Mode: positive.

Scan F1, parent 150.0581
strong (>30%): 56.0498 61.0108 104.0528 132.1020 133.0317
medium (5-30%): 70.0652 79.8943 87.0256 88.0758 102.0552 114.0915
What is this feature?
[M+H]+ of C5H11NO2S, probably Methionine, CSCCC(N)C(=O)O. tR 21.8 min. CE 40.
Peak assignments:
- 56.0498 = C3H6N+
- 61.0108 = C2H5S+
- 70.0652 = C4H8N+
- 87.0256 = C4H7S+
- 88.0758 = C4H10NO+
- 102.0552 = C4H8NO2+
- 104.0528 = C4H10NS+
- 133.0317 = C5H9O2S+
Possible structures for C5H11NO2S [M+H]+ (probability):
- Methionine, CSCCC(N)C(=O)O: 0.82
- not listed: 0.18

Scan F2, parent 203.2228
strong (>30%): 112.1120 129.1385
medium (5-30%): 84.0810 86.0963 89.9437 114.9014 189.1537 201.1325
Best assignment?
Ion formula probably C10H27N4+. The call may need more than this one scan. Some main peaks are unassigned, so the spectrum may be mixed. tR 21.1 min. CE 40.

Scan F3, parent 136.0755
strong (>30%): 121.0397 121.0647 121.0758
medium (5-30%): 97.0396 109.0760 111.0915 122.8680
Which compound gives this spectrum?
Ion formula probably C8H10NO+. Some main peaks are unassigned, so the spectrum may be mixed. tR 21.3 min. CE 40.

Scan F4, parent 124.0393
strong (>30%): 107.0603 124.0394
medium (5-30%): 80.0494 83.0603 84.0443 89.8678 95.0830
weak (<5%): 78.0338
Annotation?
Ion formula probably C6H6NO2+. The spectrum may be mixed. tR 21.6 min. CE 40.

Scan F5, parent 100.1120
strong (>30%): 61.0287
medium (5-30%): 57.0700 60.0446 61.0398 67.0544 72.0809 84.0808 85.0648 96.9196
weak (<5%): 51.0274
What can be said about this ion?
Ion formula probably C6H14N+. Some main peaks are unassigned, so the spectrum may be mixed. tR 22.2 min. CE 40.

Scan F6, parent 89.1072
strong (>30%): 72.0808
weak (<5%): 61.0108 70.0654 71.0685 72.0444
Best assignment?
Ion C4H13N2+, likely [M+H]+ of C4H12N2; structure open. Class: Organonitrogen compounds. The spectrum may be mixed. tR 22.3 min. CE 40.
Peak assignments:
- 72.0808 = C4H10N+
Possible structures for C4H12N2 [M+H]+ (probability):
- Putrescine, NCCCCN: 0.18
- 1,1-Dimethylethylenediamine, CN(C)CCN: 0.09
- not listed: 0.73

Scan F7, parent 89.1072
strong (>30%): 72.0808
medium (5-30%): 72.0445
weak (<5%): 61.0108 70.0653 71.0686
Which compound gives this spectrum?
Tentatively Putrescine, NCCCCN (C4H12N2, [M+H]+). Class: Organonitrogen compounds. The spectrum may be mixed. tR 21.9 min. CE 40.
Peak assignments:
- 72.0808 = C4H10N+
Possible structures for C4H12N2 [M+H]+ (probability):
- Putrescine, NCCCCN: 0.67
- not listed: 0.33

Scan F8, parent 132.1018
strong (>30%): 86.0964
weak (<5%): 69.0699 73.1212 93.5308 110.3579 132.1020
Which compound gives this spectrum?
Tentatively Isoleucine, CCC(C)C(N)C(=O)O or a related isomer (C6H13NO2, [M+H]+). tR 21.7 min. CE 40.
Peak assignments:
- 69.0699 = C5H9+
- 86.0964 = C5H12N+
- 132.1020 = C6H14NO2+ (precursor)
Possible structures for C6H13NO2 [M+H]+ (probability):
- Isoleucine, CCC(C)C(N)C(=O)O: 0.26
- Leucine, CC(C)CC(N)C(=O)O: 0.09
- Norleucine, CCCCC(N)C(=O)O: 0.03
- not listed: 0.62

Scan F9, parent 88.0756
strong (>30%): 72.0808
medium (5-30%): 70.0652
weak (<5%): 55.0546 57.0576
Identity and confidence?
Composition C4H10NO+; not identified further. May be an in-source fragment. tR 22.0 min. CE 40.

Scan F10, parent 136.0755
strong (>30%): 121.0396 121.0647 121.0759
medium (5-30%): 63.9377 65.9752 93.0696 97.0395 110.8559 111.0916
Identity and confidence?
Ion formula probably C8H10NO+. Some main peaks are unassigned, so the spectrum may be mixed. tR 22.3 min. CE 40.

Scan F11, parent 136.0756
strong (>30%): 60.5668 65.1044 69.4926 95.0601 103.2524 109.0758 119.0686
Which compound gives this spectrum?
Ion formula probably C8H10NO+. Some main peaks are unassigned, so the spectrum may be mixed. tR 22.1 min. CE 40.

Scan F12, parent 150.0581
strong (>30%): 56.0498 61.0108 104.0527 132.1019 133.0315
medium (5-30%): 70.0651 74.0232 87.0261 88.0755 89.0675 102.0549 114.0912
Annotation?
[M+H]+ of C5H11NO2S, probably Methionine, CSCCC(N)C(=O)O. tR 21.2 min. CE 40.
Peak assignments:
- 56.0498 = C3H6N+
- 61.0108 = C2H5S+
- 70.0651 = C4H8N+
- 74.0232 = C2H4NO2+
- 87.0261 = C4H7S+
- 88.0755 = C4H10NO+
- 102.0549 = C4H8NO2+
- 104.0527 = C4H10NS+
- 133.0315 = C5H9O2S+
Possible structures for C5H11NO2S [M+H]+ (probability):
- Methionine, CSCCC(N)C(=O)O: 0.82
- not listed: 0.18

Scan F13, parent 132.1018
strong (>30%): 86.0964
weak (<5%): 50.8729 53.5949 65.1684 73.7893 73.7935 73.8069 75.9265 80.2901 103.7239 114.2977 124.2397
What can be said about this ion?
Ion C6H14NO2+, likely [M+H]+ of C6H13NO2; structure open. Class: Carboxylic acids and derivatives. A better scan would help confirm this. tR 21.9 min. CE 40.
Peak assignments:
- 86.0964 = C5H12N+
Possible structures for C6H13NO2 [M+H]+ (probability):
- Isoleucine, CCC(C)C(N)C(=O)O: 0.48
- Leucine, CC(C)CC(N)C(=O)O: 0.08
- Norleucine, CCCCC(N)C(=O)O: 0.03
- not listed: 0.41

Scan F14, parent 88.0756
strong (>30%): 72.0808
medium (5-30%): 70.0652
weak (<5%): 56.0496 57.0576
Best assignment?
Composition C4H10NO+; not identified further. May be an in-source fragment. tR 21.6 min. CE 40.

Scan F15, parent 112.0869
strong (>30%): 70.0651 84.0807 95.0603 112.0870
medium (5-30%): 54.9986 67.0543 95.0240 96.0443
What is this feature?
Ion C5H10N3+, likely [M+H]+ of C5H9N3; structure open. The spectrum may be mixed. tR 21.2 min. CE 40.
Peak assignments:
- 70.0651 = C4H8N+
- 95.0603 = C5H7N2+
- 112.0870 = C5H10N3+ (precursor)
Possible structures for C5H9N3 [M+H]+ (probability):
- Histamine, NCCc1c[nH]cn1: 0.28
- 2,5-dihydropyrrole-1-carboximidamide, N=C(N)N1CC=CC1: 0.13
- not listed: 0.59

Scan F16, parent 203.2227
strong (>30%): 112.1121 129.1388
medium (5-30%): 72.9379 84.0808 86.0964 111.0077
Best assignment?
[M+H]+ of C10H26N4, probably Spermine, NCCCNCCCCNCCCN. Some main peaks are unassigned, so the spectrum may be mixed. tR 21.5 min. CE 40.

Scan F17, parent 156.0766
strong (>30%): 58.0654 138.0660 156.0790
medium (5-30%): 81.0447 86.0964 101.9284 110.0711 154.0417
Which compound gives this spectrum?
Neutral losses: H2O to 138.0660. Tentative formulas, best first: C6H10N3O2+ (score 0.95, explains 73%). The first would be C6H9N3O2 as [M+H]+. Assuming C6H10N3O2+: fragments: 138.0660 C6H8N3O+, 110.0711 C5H8N3+, 81.0447 C4H5N2+, 58.0654 C3H8N+. The spectrum may be mixed. tR 22.0 min. CE 40.

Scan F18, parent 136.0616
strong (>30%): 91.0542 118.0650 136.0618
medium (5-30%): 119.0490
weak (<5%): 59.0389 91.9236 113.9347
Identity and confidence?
Ion formula probably C5H6N5+. Some main peaks are unassigned, so the spectrum may be mixed. The spectrum may be mixed. tR 22.1 min. CE 40.

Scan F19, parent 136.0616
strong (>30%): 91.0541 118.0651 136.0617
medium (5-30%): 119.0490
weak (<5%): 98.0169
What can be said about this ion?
Ion formula probably C5H6N5+. The spectrum may be mixed. tR 21.1 min. CE 40.

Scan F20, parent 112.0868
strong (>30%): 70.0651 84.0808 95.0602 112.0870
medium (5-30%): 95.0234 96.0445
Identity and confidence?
Ion C5H10N3+, likely [M+H]+ of C5H9N3; structure open. The spectrum may be mixed. tR 21.7 min. CE 40.
Peak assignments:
- 70.0651 = C4H8N+
- 95.0602 = C5H7N2+
- 112.0870 = C5H10N3+ (precursor)
Possible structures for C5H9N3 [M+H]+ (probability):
- Histamine, NCCc1c[nH]cn1: 0.28
- 2,5-dihydropyrrole-1-carboximidamide, N=C(N)N1CC=CC1: 0.13
- not listed: 0.59

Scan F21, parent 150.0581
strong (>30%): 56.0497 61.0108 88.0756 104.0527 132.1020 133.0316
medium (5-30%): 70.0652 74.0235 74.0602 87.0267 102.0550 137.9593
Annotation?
[M+H]+ of C5H11NO2S, probably Methionine, CSCCC(N)C(=O)O. tR 22.3 min. CE 40.
Peak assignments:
- 56.0497 = C3H6N+
- 61.0108 = C2H5S+
- 70.0652 = C4H8N+
- 74.0235 = C2H4NO2+
- 74.0602 = C3H8NO+
- 87.0267 = C4H7S+
- 88.0756 = C4H10NO+
- 102.0550 = C4H8NO2+
- 104.0527 = C4H10NS+
- 133.0316 = C5H9O2S+
Possible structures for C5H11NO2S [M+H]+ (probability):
- Methionine, CSCCC(N)C(=O)O: 0.89
- not listed: 0.11

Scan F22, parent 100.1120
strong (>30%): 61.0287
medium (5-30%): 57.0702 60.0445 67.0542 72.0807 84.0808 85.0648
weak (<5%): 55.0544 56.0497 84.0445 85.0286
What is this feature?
Ion formula probably C6H14N+. Some main peaks are unassigned, so the spectrum may be mixed. tR 21.6 min. CE 40.

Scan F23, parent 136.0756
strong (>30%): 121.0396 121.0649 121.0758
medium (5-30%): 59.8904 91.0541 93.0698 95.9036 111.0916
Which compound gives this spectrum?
Ion formula probably C8H10NO+. tR 21.9 min. CE 40.

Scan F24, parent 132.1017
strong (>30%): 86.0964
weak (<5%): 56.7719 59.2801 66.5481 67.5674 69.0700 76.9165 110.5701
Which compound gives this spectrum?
Ion C6H14NO2+, likely [M+H]+ of C6H13NO2; structure open. tR 21.3 min. CE 40.
Peak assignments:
- 69.0700 = C5H9+
- 86.0964 = C5H12N+
Possible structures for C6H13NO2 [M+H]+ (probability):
- Leucine, CC(C)CC(N)C(=O)O: 0.36
- Isoleucine, CCC(C)C(N)C(=O)O: 0.10
- Norleucine, CCCCC(N)C(=O)O: 0.04
- not listed: 0.50

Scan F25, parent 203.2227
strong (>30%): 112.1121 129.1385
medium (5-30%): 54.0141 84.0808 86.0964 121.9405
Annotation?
[M+H]+ of C10H26N4, probably Spermine, NCCCNCCCCNCCCN. Some main peaks are unassigned, so the spectrum may be mixed. tR 21.9 min. CE 40.

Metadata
Species: Mus musculus
Mass spectrometer: Thermo Q Exactive Orbitrap
Extract: 80% methanol
Material: T cells
Sample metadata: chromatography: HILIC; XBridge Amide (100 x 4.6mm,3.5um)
